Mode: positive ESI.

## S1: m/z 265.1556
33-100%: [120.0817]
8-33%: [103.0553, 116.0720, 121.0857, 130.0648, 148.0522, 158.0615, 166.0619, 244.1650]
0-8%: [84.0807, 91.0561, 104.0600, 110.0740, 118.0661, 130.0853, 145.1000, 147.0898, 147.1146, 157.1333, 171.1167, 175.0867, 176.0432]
C14H21N2O3+; most likely C14H20N2O3 as [M+H]+. No structure assigned. Eluted at 146 s.
Peak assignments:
  84.0807: C5H10N+
  91.0561: C7H7+
  103.0553: C8H7+
  116.0720: C5H10NO2+
  118.0661: C8H8N+
  120.0817: C8H10N+
  130.0648: C9H8N+
  130.0853: C6H12NO2+
  145.1000: C11H13+
  147.1146: C6H15N2O2+
  157.1333: C8H17N2O+
  171.1167: C13H15+ (CH6N2O3 lost)
  175.0867: C10H11N2O+ (C4H10O2 lost)

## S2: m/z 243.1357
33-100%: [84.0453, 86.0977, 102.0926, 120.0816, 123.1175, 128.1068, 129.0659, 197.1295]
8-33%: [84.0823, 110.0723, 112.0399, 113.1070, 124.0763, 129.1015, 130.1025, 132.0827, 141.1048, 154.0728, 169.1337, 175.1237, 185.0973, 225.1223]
Tentative composition C11H19N2O4+. Eluted at 147 s.
Peak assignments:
  84.0453: C4H6NO+
  84.0823: C5H10N+
  86.0977: C5H12N+
  102.0926: C5H12NO+
  112.0399: C5H6NO2+
  113.1070: C6H13N2+
  120.0816: C8H10N+
  123.1175: C9H15+
  124.0763: C7H10NO+
  128.1068: C7H14NO+
  129.0659: C5H9N2O2+
  129.1015: C6H13N2O+
  132.0827: C9H10N+
  169.1337: C9H17N2O+ (C2H2O3 lost)
  197.1295: C10H17N2O2+ (CH2O2 lost)
  225.1223: C11H17N2O3+ (H2O lost)

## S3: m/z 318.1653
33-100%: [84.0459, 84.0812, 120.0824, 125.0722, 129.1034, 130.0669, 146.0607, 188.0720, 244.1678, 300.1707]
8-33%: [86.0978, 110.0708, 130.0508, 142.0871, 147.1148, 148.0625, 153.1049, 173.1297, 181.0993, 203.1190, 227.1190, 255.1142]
C13H24N3O6+; most likely C13H23N3O6 as [M+H]+. No structure assigned. A better scan would help confirm this. Eluted at 147 s.
Peak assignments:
  84.0459: C4H6NO+
  84.0812: C5H10N+
  86.0978: C5H12N+
  110.0708: C5H8N3+
  120.0824: C8H10N+
  125.0722: C6H9N2O+
  129.1034: C6H13N2O+
  130.0508: C5H8NO3+
  130.0669: C9H8N+
  142.0871: C7H12NO2+
  146.0607: C9H8NO+
  147.1148: C6H15N2O2+
  173.1297: C8H17N2O2+
  181.0993: C9H13N2O2+
  188.0720: C11H10NO2+
  203.1190: C12H15N2O+
  244.1678: C11H22N3O3+ (C2H2O3 lost)

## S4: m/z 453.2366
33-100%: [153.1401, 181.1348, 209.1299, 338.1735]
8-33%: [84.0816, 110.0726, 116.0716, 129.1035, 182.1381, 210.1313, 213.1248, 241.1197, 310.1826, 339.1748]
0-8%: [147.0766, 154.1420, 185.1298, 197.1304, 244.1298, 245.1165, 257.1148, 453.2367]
C21H33N4O7+; most likely C21H32N4O7 as [M+H]+. No structure assigned. Likely class: Polypeptides. Eluted at 150 s.
Peak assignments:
  84.0816: C5H10N+
  116.0716: C5H10NO2+
  129.1035: C6H13N2O+
  147.0766: C5H11N2O3+
  153.1401: C9H17N2+
  181.1348: C10H17N2O+
  185.1298: C9H17N2O2+
  209.1299: C11H17N2O2+
  213.1248: C10H17N2O3+
  244.1298: C10H18N3O4+
  245.1165: C15H17O3+
  338.1735: C16H24N3O5+
  453.2367: precursor

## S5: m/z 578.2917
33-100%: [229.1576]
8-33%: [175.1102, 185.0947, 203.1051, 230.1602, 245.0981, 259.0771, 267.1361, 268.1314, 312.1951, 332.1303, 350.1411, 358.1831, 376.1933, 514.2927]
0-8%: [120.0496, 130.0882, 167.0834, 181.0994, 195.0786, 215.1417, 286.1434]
C24H44N5O9S+; most likely C24H43N5O9S as [M+H]+. No structure assigned. Eluted at 156 s.
Peak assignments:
  120.0496: C4H10NOS+
  130.0882: C6H12NO2+
  229.1576: C16H21O+

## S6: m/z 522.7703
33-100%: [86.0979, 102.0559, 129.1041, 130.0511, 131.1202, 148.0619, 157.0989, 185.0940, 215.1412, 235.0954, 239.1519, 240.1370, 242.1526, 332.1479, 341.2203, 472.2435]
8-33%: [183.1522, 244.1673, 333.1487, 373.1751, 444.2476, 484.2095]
Low-mass fragments fit 129.1041 C6H13N2O+, 102.0559 C4H8NO2+, 86.0979 C5H12N+. Eluted at 158 s.

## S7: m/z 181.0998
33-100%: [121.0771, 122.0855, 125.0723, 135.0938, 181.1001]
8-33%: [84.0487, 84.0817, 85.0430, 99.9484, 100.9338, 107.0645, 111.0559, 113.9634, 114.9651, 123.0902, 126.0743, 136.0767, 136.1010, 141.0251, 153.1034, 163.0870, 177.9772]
Tentative composition C6H17N2O2S+. Possibly formed in the source. Some main peaks are unassigned, so the spectrum may be mixed. Eluted at 162 s.

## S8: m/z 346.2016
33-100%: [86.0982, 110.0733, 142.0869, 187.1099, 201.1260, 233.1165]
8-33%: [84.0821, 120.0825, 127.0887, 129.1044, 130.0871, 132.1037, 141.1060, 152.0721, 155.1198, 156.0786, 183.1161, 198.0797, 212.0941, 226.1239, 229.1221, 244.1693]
C15H28N3O6+; most likely C15H27N3O6 as [M+H]+. No structure assigned. A better scan would help confirm this. Eluted at 164 s.
Chance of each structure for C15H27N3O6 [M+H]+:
  Val-Asp-Leu, CC(C)CC(NC(=O)C(CC(=O)O)NC(=O)C(N)C(C)C)C(=O)O, p=5%
  Val-Asp-Ile, CCC(C)C(NC(=O)C(CC(=O)O)NC(=O)C(N)C(C)C)C(=O)O, p=3%
  Asp-Leu-Val, CC(C)CC(NC(=O)C(N)CC(=O)O)C(=O)NC(C(=O)O)C(C)C, p=3%
  something else, p=89%
Peak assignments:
  84.0821: C5H10N+
  86.0982: C5H12N+
  120.0825: C8H10N+
  130.0871: C6H12NO2+
  132.1037: C6H14NO2+
  142.0869: C7H12NO2+
  152.0721: C8H10NO2+
  155.1198: C8H15N2O+
  183.1161: C14H15+
  233.1165: C14H17O3+

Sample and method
Source given for the study: environmental samples
Instrument: maXis
Preparation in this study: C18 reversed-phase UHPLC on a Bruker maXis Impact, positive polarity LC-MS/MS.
Setting: cave
Material: bacterial isolate
Dataset: Cave Bacteria Metabolic Profiling
MassIVE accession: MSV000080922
